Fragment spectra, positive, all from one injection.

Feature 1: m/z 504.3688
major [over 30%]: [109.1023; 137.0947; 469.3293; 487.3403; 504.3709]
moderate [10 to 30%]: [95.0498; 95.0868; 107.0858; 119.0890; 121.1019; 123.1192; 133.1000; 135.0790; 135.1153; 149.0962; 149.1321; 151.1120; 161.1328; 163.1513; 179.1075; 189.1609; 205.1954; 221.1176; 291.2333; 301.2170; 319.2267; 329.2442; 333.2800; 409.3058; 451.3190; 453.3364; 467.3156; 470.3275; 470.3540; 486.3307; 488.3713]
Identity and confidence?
Composition C30H50NO5+; not identified further. This scan alone may not settle the call. It comes off at 604 s.

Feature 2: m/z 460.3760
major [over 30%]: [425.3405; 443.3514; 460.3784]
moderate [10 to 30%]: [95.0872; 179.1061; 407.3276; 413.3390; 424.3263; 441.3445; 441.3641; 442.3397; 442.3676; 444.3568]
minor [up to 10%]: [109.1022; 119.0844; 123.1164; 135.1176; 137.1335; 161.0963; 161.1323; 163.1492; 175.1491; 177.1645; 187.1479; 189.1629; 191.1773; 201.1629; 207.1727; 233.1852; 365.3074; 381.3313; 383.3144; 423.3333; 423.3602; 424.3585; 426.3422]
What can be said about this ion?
Composition C29H50NO3+; not identified further. This scan alone may not settle the call. Estimated probability 0.93. It comes off at 605 s.
Peak formulas, by exact mass: 109.1022 C8H13+; 137.1335 C10H17+; 161.0963 C11H13O+; 177.1645 C13H21+; 187.1479 C14H19+; 365.3074 C23H41O3+ (C6H9N lost); 424.3585 C29H46NO+ (2 H2O lost); 425.3405 C29H45O2+ (H2O + NH3 lost); 441.3641 C29H47NO2+•; 442.3676 C29H48NO2+ (H2O lost); 443.3514 C29H47O3+ (NH3 lost); 460.3784 C29H50NO3+ precursor

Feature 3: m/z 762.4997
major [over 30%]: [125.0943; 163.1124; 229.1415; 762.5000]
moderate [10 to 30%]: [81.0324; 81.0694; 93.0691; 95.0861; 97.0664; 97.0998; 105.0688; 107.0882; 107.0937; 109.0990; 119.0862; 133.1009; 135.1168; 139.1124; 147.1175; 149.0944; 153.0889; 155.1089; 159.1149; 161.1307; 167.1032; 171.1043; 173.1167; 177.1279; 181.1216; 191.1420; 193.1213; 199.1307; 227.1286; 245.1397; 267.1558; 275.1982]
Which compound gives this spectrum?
Low-mass fragments fit 119.0862 C9H11+, 95.0861 C7H11+. Formula: undetermined. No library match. It comes off at 607 s.

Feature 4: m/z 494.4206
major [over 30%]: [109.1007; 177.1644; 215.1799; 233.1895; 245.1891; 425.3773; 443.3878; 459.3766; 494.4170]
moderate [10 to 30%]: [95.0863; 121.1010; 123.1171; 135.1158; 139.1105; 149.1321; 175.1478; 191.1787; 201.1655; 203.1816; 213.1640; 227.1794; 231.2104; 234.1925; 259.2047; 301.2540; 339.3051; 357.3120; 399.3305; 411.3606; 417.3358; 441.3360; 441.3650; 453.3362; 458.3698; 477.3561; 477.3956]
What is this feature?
Neutral losses: NH3 to 477.3956. Low-mass fragments fit 95.0863 C7H11+. Formula: undetermined. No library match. It comes off at 608 s.

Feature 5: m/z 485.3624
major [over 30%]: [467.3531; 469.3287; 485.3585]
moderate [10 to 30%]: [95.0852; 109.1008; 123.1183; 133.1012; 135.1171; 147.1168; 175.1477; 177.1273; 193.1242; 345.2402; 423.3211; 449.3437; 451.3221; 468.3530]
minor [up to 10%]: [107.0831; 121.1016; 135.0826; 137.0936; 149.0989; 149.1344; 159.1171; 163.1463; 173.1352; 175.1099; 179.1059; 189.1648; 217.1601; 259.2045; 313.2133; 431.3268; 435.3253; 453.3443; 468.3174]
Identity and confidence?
Neutral losses: H2O to 467.3531, 2 H2O to 449.3437. Low-mass fragments fit 95.0852 C7H11+. Formula candidates: C29H50NaO4+ (88% of fragment height). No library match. It comes off at 609 s.

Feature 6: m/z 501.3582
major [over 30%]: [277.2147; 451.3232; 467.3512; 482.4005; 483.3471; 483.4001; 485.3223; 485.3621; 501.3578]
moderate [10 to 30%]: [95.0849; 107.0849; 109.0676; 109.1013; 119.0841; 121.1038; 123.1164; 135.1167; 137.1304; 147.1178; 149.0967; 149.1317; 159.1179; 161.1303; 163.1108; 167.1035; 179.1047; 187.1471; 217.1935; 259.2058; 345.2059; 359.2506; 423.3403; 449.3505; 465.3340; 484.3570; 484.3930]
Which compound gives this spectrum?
Ion formula probably C31H49O5+. Another ion of the same compound would help confirm this. It comes off at 615 s.

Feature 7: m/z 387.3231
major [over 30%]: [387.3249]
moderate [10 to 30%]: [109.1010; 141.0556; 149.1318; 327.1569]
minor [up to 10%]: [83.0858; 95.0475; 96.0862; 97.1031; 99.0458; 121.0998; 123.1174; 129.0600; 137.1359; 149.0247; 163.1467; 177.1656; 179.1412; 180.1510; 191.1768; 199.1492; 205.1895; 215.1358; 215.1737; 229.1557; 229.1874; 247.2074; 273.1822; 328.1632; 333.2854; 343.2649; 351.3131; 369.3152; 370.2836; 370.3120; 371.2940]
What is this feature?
Low-mass fragments fit 141.0556 C7H9O3+, 109.1010 C8H13+, 83.0858 C6H11+. Formula: undetermined. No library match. It comes off at 617 s.

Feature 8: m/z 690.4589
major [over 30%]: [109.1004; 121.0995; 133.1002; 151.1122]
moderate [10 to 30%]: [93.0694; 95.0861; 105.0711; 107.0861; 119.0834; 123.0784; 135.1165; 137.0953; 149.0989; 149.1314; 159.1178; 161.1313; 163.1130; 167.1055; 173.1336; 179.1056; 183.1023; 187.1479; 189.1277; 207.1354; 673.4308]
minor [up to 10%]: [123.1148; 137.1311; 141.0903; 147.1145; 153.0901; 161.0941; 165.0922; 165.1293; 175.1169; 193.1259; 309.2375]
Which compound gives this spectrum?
Ion formula probably C39H64NO9+. Estimated probability 0.53. It comes off at 618 s.
Peak formulas, by exact mass: 93.0694 C7H9+; 95.0861 C7H11+; 105.0711 C8H9+; 107.0861 C8H11+; 151.1122 C10H15O+; 163.1130 C11H15O+; 165.0922 C10H13O2+; 173.1336 C13H17+; 183.1023 C10H15O3+; 187.1479 C14H19+; 189.1277 C13H17O+; 673.4308 C39H61O9+ (NH3 lost)

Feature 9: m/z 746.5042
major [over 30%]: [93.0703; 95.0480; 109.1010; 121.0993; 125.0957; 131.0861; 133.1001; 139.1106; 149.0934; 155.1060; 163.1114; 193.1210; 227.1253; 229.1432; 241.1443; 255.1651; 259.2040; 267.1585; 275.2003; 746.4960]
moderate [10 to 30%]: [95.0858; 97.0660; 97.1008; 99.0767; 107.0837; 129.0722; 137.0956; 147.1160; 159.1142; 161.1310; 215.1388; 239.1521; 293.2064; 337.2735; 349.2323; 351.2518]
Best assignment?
Low-mass fragments fit 131.0861 C10H11+, 109.1010 C8H13+, 97.1008 C7H13+, 97.0660 C6H9O+, 95.0858 C7H11+, 93.0703 C7H9+. Formula: undetermined. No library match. It comes off at 619 s.

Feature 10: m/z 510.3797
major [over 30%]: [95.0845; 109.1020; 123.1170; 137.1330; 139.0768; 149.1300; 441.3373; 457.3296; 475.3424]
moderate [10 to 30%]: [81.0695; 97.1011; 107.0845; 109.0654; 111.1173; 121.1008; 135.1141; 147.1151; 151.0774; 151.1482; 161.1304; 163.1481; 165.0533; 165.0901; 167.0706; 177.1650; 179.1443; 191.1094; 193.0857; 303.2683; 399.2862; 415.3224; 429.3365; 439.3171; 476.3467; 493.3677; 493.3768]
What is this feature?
Likely formula C29H48O6 ([M+NH4]+, ion C29H52NO6+). Estimated probability 0.95. It comes off at 620 s.
Peak formulas, by exact mass: 81.0695 C6H9+; 97.1011 C7H13+; 109.0654 C7H9O+; 109.1020 C8H13+; 111.1173 C8H15+; 137.1330 C10H17+; 139.0768 C8H11O2+; 151.1482 C11H19+; 167.0706 C9H11O3+; 177.1650 C13H21+; 179.1443 C12H19O+; 193.0857 C11H13O3+; 303.2683 C21H35O+; 415.3224 C27H43O3+ (C2H9NO3 lost); 429.3365 C28H45O3+ (CH7NO3 lost); 475.3424 C29H47O5+ (H2O + NH3 lost); 493.3768 C29H51NO5+•

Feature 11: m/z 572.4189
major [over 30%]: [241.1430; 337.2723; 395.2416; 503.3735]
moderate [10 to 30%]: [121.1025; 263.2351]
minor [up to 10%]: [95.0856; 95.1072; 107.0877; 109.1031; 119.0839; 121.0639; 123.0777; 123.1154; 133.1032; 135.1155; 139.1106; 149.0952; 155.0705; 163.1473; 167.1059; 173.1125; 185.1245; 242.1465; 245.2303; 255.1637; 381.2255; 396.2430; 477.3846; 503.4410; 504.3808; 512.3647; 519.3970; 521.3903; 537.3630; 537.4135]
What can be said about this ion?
Low-mass fragments fit 95.0856 C7H11+. Formula: undetermined. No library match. It comes off at 621 s.

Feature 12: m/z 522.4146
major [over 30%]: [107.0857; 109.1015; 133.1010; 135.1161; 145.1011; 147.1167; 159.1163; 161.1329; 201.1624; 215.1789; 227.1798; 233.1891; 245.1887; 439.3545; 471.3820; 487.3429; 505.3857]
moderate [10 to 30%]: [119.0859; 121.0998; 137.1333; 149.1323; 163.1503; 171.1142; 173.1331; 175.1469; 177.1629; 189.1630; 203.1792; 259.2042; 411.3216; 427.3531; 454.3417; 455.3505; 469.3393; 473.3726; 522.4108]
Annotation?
Composition C31H56NO5+; not identified further. This scan alone may not settle the call. It comes off at 621 s.

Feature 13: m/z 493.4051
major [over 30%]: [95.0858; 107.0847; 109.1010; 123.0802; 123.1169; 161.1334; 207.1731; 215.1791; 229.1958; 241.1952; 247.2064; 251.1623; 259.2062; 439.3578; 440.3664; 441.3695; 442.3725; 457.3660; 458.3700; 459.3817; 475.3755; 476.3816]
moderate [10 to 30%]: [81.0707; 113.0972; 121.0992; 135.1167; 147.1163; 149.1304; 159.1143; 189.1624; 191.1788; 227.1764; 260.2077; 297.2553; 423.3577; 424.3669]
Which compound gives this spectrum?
Neutral losses: NH3 to 476.3816, H2O + NH3 to 458.3700. Low-mass fragments fit 113.0972 C7H13O+, 109.1010 C8H13+, 95.0858 C7H11+, 81.0707 C6H9+. Formula: undetermined. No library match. It comes off at 621 s.

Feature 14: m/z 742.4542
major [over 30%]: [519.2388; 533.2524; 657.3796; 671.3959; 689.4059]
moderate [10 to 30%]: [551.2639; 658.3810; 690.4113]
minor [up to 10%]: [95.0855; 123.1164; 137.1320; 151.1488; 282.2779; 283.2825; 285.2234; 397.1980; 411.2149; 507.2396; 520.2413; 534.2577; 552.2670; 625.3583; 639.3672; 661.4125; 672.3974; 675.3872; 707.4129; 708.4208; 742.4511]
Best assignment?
Low-mass fragments fit 151.1488 C11H19+, 95.0855 C7H11+. Formula: undetermined. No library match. It comes off at 622 s.

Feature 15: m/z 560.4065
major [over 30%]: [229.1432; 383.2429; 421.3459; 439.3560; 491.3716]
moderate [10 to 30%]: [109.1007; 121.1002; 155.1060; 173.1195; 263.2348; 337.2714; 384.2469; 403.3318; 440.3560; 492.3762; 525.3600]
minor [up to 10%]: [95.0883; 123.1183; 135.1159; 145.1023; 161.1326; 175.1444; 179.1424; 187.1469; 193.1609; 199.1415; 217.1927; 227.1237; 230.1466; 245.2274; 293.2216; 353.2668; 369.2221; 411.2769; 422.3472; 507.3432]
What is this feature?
Low-mass fragments fit 145.1023 C11H13+. Formula: undetermined. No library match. It comes off at 626 s.

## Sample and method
Source given for the study: eudicotyledons
MS platform: Maxis II q-TOF
Preparation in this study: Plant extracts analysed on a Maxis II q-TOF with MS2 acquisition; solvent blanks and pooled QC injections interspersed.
Study: Various plant parts
Repository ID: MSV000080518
